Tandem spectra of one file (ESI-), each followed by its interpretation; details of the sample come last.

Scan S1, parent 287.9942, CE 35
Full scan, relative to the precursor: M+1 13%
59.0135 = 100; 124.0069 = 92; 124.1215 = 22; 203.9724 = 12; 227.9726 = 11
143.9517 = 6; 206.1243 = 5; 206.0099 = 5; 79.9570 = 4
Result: Precursor loses C2H4O2 to 227.9726. Tentative formulas, best first: C8H8N3O5P2- (70% of fragment height). The first would be C8H9N3O5P2 as [M-H]-. Assuming C8H8N3O5P2-: peaks explained: 227.9726 C6H4N3O3P2-, 203.9724 C4H4N3O3P2-, 59.0135 C2H3O2-. Retention time: 6.9 min.

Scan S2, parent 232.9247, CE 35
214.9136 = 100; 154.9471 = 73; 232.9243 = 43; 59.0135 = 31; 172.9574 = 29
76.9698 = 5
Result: Likely inorganic or metal-containing ion. Retention time: 6.9 min.

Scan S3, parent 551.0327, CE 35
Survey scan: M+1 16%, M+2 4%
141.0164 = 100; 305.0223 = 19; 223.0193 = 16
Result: Probably not a sample metabolite as such: salt cluster ion, C14H21O14Na6-. Retention time: 6.9 min.

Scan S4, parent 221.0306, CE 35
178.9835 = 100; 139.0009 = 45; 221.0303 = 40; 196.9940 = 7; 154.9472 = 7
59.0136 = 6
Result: Likely inorganic or metal-containing ion. This scan alone may not settle the call. Retention time: 6.9 min.

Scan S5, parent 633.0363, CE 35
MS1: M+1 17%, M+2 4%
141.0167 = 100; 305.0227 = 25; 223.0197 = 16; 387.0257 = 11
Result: Probably not a sample metabolite as such: salt cluster ion, C16H24O16Na7-. Retention time: 6.9 min.

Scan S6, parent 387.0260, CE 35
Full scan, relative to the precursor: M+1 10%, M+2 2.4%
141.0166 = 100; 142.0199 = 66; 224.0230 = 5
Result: Probably not a sample metabolite as such: salt cluster ion, C10H15O10Na4-. Retention time: 6.9 min.

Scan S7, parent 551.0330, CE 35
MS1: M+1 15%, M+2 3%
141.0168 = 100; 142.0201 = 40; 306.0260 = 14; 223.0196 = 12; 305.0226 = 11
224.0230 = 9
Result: Probably not a sample metabolite as such: salt cluster ion, C14H21O14Na6-. Retention time: 6.9 min.

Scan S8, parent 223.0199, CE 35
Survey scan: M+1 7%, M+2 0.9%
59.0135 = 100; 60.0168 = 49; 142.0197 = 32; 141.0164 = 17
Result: Probably not a sample metabolite as such: salt cluster ion, C6H9O6Na2-. Retention time: 6.9 min.

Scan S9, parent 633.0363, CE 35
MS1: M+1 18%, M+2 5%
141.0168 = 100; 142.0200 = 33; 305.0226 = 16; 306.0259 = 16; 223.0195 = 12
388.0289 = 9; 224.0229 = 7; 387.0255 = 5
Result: Probably not a sample metabolite as such: salt cluster ion, C16H24O16Na7-. Retention time: 6.9 min.

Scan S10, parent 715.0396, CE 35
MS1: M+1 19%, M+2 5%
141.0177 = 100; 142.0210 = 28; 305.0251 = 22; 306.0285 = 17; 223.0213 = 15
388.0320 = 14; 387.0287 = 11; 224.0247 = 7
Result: Probably not a sample metabolite as such: salt cluster ion, C18H27O18Na8-. Retention time: 7.0 min.

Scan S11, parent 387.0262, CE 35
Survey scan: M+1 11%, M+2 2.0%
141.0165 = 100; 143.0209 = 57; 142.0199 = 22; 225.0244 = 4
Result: Probably not a sample metabolite as such: salt cluster ion, C10H15O10Na4-. This scan alone may not settle the call. Retention time: 7.0 min.

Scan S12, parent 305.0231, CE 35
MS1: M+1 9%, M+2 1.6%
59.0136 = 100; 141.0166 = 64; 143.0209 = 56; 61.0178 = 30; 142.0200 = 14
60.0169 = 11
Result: Probably not a sample metabolite as such: salt cluster ion, C8H12O8Na3-. Retention time: 7.0 min.

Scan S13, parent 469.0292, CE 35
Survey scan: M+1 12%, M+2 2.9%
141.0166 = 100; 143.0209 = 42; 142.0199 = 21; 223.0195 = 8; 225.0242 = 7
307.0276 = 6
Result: Probably not a sample metabolite as such: salt cluster ion, C12H18O12Na5-. Retention time: 7.0 min.

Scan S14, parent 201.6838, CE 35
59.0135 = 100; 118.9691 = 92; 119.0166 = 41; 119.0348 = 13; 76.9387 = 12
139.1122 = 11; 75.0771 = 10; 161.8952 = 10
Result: No annotation. The spectrum may be mixed. Retention time: 7.0 min.

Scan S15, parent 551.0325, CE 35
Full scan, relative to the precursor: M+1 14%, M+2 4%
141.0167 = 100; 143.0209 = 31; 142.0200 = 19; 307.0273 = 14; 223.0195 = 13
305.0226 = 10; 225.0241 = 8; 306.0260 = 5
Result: Probably not a sample metabolite as such: salt cluster ion, C14H21O14Na6-. Retention time: 7.0 min.

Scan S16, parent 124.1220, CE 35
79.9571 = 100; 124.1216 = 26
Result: Likely inorganic or metal-containing ion. The spectrum may be mixed. Retention time: 7.0 min.

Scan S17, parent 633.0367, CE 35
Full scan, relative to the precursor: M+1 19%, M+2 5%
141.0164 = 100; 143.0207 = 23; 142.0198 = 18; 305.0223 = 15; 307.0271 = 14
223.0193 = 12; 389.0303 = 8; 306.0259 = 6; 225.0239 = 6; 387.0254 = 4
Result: Probably not a sample metabolite as such: salt cluster ion, C16H24O16Na7-. Retention time: 7.0 min.

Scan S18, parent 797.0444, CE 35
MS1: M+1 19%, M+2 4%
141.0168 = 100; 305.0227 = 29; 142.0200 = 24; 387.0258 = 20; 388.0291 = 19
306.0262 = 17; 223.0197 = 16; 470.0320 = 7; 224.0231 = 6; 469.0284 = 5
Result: Probably not a sample metabolite as such: salt cluster ion, C20H30O20Na9-. Retention time: 7.0 min.

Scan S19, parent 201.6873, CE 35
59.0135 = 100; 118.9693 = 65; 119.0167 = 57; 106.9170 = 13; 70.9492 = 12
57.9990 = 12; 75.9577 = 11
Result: Likely multiply charged ion. Another ion of the same compound would help confirm this. The spectrum may be mixed. Retention time: 7.0 min.

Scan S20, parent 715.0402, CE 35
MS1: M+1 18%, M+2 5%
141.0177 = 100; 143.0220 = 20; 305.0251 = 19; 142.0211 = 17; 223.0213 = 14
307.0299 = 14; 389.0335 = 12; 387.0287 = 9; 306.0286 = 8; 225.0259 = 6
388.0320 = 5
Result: Probably not a sample metabolite as such: salt cluster ion, C18H27O18Na8-. Retention time: 7.0 min.

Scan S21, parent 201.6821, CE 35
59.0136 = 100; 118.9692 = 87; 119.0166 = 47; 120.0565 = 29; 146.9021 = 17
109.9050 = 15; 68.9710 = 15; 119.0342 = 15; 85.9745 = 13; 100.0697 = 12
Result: Unknown. The spectrum may be mixed. Retention time: 7.0 min.

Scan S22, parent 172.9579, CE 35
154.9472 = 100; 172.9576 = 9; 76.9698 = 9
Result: Likely inorganic or metal-containing ion. Retention time: 7.0 min.

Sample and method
Organism: Homo sapiens
MS platform: Thermo Orbitrap Fusion Lumos Tribrid
Material: pre-infusion CD19 CAR-T cells
Method: HILIC negative mode
Clinical group: leukemia
This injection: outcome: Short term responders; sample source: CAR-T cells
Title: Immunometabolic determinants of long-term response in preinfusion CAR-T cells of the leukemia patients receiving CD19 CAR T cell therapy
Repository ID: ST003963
